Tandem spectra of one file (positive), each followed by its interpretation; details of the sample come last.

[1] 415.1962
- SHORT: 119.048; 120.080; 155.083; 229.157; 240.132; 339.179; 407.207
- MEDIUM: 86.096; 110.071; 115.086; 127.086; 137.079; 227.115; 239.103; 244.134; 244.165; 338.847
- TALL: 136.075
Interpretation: Tentative composition C21H27N4O5+. This scan alone may not settle the call. Retention time: 2.0 min.
Peak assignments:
- 86.096: C5H12N+
- 110.071: C5H8N3+
- 115.086: C5H11N2O+
- 119.048: C8H7O+
- 127.086: C6H11N2O+
- 136.075: C8H10NO+
- 229.157: C16H21O+
- 239.103: C11H15N2O4+
- 240.132: C11H18N3O3+
- 244.134: C15H18NO2+
- 244.165: C11H22N3O3+
- 339.179: C19H23N4O2+ (C2H4O3 lost)

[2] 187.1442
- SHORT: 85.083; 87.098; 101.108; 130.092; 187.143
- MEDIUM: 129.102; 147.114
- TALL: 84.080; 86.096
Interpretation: C9H19N2O2+; most likely C9H18N2O2 as [M+H]+. No structure assigned. Likely class: Carboxylic acids and derivatives. Retention time: 2.1 min.
Peak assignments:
- 84.080: C5H10N+
- 86.096: C5H12N+
- 101.108: C5H13N2+ (C4H6O2 lost)
- 187.143: C9H19N2O2+ (precursor)

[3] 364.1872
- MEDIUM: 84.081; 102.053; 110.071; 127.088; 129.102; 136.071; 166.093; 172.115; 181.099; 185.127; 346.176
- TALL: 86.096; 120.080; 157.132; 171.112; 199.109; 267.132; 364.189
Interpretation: Tentative composition C18H26N3O5+. Retention time: 2.0 min.
Peak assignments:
- 84.081: C5H10N+
- 86.096: C5H12N+
- 110.071: C5H8N3+
- 136.071: C3H10N3O3+
- 157.132: C8H17N2O+
- 171.112: C8H15N2O2+
- 185.127: C9H17N2O2+
- 199.109: C12H13N3+•
- 267.132: C13H19N2O4+ (C5H7NO lost)
- 346.176: C18H24N3O4+ (H2O lost)
- 364.189: C18H26N3O5+ (precursor)
Possible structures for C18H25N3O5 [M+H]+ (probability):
- 0.10 Pro-Thr-Phe, CC(O)C(NC(=O)C1CCCN1)C(=O)NC(Cc1ccccc1)C(=O)O
- 0.90 not listed

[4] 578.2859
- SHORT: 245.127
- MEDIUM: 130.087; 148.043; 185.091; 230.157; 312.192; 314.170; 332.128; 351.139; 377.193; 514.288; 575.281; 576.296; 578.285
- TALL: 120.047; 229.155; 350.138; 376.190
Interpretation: C24H44N5O9S+; most likely C24H43N5O9S as [M+H]+. No structure assigned. Retention time: 2.0 min.
Peak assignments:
- 120.047: C4H10NOS+
- 130.087: C6H12NO2+
- 148.043: C5H10NO2S+
- 185.091: C8H13N2O3+
- 229.155: C11H21N2O3+
- 245.127: C14H17N2O2+
- 312.192: C15H26N3O4+
- 332.128: C13H22N3O5S+
- 350.138: C13H24N3O6S+
- 376.190: C16H30N3O5S+
- 578.285: C24H44N5O9S+ (precursor)
Possible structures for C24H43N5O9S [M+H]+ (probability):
- 0.07 CC(C)CC(NC(=O)C1CCCN1C(=O)C(CCS(C)=O)NC(=O)C(NC(=O)C(N)C(C)O)C(C)O)C(=O)O (in silico)
- 0.03 CCC(C)C(NC(=O)C1CCCN1C(=O)C(CCS(C)=O)NC(=O)C(NC(=O)C(N)C(C)O)C(C)O)C(=O)O (in silico)
- 0.90 not listed

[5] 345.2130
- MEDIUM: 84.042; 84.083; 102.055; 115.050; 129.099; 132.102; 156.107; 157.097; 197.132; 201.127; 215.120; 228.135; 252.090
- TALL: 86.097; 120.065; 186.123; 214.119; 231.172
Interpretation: Tentative composition C15H29N4O5+. This scan alone may not settle the call. Retention time: 1.9 min.
Peak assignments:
- 86.097: C5H12N+
- 102.055: C4H8NO2+
- 115.050: C4H7N2O2+
- 132.102: C6H14NO2+
- 157.097: C7H13N2O2+
- 186.123: C8H16N3O2+
- 214.119: C9H16N3O3+
- 228.135: C10H18N3O3+
- 231.172: C14H21N3+•
Possible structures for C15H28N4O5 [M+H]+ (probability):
- 0.08 Asn-Val-Ile, CCC(C)C(NC(=O)C(NC(=O)C(N)CC(N)=O)C(C)C)C(=O)O
- 0.03 Asn-Val-Leu, CC(C)CC(NC(=O)C(NC(=O)C(N)CC(N)=O)C(C)C)C(=O)O
- 0.03 CC(C)CC(NC(=O)C(NC(=O)CNC(=O)CN)C(C)C)C(=O)O (in silico)
- 0.86 not listed

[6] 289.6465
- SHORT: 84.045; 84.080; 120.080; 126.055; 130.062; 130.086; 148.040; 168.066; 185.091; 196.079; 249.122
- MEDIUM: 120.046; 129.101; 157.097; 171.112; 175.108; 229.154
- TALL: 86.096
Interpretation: Low-mass fragments fit 86.096 C5H12N+, 84.080 C5H10N+, 84.045 C4H6NO+. Formula: undetermined. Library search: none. Retention time: 2.0 min.

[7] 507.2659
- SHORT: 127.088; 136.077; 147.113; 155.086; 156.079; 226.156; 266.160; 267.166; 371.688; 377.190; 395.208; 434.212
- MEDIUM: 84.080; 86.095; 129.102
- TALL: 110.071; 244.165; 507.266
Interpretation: Low-mass fragments fit 155.086 C12H11+, 136.077 C8H10NO+, 86.095 C5H12N+, 84.080 C5H10N+. Formula: undetermined. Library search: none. Retention time: 2.1 min.

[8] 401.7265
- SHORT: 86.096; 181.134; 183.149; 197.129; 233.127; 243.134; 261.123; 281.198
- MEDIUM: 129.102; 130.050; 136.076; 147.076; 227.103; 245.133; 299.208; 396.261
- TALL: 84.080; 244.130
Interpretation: Low-mass fragments fit 130.050 C5H8NO3+, 86.096 C5H12N+, 84.080 C5H10N+. Formula: undetermined. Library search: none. Retention time: 2.1 min.

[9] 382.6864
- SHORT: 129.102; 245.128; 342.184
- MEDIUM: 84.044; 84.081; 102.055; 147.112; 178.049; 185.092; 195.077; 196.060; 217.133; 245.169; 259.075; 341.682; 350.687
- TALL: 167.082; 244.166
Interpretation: Low-mass fragments fit 102.055 C4H8NO2+, 84.081 C5H10N+, 84.044 C4H6NO+. Formula: undetermined. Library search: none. Retention time: 2.1 min.

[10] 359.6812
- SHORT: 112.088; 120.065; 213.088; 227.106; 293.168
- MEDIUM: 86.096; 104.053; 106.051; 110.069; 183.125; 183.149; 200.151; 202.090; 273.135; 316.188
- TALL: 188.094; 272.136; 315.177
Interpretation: Low-mass fragments fit 86.096 C5H12N+. Formula: undetermined. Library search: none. Retention time: 2.0 min.

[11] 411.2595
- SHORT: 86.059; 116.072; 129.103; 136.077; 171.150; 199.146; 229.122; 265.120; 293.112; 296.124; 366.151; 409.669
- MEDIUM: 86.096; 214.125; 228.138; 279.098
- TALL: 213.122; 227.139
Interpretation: Tentative composition C20H35N4O5+. Retention time: 1.9 min.
Peak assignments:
- 86.059: C4H8NO+
- 86.096: C5H12N+
- 171.150: C9H19N2O+
- 213.122: C10H17N2O3+
- 227.139: C11H19N2O3+
- 296.124: C13H18N3O5+
Possible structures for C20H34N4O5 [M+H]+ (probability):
- 0.06 CC(C)C(N)C(=O)NC(C(=O)N1CCCC1C(=O)N1CCCC1C(=O)O)C(C)C
- 0.05 CCC(C)C1NC(=O)C2CC(O)CN2C(=O)C(C(C)C)NC(=O)C(C)(C)NC1=O (in silico)
- 0.04 CCC1NC(=O)C(C(C)C)NC(=O)C2CC(O)CN2C(=O)C(CC(C)C)NC1=O (in silico)
- 0.85 not listed

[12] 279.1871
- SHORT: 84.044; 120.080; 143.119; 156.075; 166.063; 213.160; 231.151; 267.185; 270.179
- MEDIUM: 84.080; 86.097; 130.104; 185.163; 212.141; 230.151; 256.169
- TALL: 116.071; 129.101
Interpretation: Tentative composition C19H23N2+. This scan alone may not settle the call. Some main peaks are unassigned, so the spectrum may be mixed. Retention time: 2.0 min.

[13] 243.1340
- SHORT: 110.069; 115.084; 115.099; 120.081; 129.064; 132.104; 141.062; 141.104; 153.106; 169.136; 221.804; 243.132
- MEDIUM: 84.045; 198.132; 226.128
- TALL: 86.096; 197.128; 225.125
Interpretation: C11H19N2O4+; most likely C11H18N2O4 as [M+H]+. No structure assigned. This scan alone may not settle the call. Retention time: 1.9 min.
Peak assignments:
- 84.045: C4H6NO+
- 86.096: C5H12N+
- 197.128: C10H17N2O2+ (CH2O2 lost)
- 243.132: C11H19N2O4+ (precursor)
Possible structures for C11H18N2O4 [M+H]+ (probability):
- 0.09 PyroglutamylIsoleucine, CCC(C)C(NC(=O)C1CCC(=O)N1)C(=O)O
- 0.09 Pyroglutamylleucine, CC(C)CC(NC(=O)C1CCC(=O)N1)C(=O)O
- 0.82 not listed

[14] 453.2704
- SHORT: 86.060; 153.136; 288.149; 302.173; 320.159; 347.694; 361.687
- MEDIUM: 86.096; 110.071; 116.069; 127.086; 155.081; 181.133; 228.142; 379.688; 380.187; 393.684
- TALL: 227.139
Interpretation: The ion at 227.139 would be the monomer if this is a proton-bound dimer. Low-mass fragments fit 86.096 C5H12N+, 86.060 C4H8NO+. Formula: undetermined. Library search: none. Retention time: 2.0 min.

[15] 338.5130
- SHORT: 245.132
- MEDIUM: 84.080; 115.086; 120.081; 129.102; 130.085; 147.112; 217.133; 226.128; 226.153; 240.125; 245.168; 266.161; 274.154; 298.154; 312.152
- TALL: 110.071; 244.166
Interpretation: Low-mass fragments fit 115.086 C5H11N2O+, 84.080 C5H10N+. Formula: undetermined. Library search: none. Retention time: 2.1 min.

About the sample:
Species named by the depositors: Homo sapiens
Acquired on: maXis
Method: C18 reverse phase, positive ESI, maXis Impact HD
Extract: SPE, 100% methanol elution
Setting: aerobic
Medium: brain heart infusion broth
Strain: Bacteroides sp. 3 1 19
Material: culture supernatant
Study: HMP cultures full set
